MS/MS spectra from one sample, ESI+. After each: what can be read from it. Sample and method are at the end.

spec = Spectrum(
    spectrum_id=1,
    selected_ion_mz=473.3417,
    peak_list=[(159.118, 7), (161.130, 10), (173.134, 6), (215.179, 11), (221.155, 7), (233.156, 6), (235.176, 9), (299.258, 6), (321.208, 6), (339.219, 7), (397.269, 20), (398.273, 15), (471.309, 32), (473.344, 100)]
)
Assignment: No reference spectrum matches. No formula scored well. Retention time: 576 s.

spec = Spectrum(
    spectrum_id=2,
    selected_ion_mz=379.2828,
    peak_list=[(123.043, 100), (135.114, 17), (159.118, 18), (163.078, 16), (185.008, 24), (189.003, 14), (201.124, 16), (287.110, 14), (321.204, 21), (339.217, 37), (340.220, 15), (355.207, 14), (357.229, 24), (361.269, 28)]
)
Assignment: Composition C23H39O4+; not identified further. Much of the strong signal is not assigned to this ion. Retention time: 582 s.

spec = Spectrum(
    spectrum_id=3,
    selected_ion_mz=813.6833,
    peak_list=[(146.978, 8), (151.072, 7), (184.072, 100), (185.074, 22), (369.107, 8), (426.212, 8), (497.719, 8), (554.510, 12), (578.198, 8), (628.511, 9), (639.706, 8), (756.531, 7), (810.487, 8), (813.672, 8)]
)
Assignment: Likely formula C47H93N2O6P ([M+H]+, ion C47H94N2O6P+). Class: Sphingolipids. Estimated probability 0.74. Retention time: 742 s.
Peaks: 184.072: C5H15NO4P+ | 813.672: C47H94N2O6P+ precursor

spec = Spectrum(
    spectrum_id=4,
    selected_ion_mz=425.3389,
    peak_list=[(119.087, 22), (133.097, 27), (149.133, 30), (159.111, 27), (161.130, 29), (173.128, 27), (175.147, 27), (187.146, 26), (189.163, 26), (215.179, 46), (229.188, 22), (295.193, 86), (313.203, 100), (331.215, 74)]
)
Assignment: Best ion formula, uncertain: C29H45O2+. This scan alone may not settle the call. Much of the strong signal is not assigned to this ion. Retention time: 677 s.

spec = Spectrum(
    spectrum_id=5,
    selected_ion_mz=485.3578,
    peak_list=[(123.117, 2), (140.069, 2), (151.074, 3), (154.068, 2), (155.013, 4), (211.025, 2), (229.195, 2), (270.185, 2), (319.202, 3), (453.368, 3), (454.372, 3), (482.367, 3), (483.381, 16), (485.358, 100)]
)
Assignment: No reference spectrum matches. No formula scored well. Low-mass fragments fit 123.117 C9H15+. Retention time: 662 s.

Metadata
Species: Mus musculus
Mass spectrometer: maXis
Preparation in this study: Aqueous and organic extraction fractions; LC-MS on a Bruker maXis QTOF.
Run details: extract: aqueous; material: stool
Data set: Mouse dataset
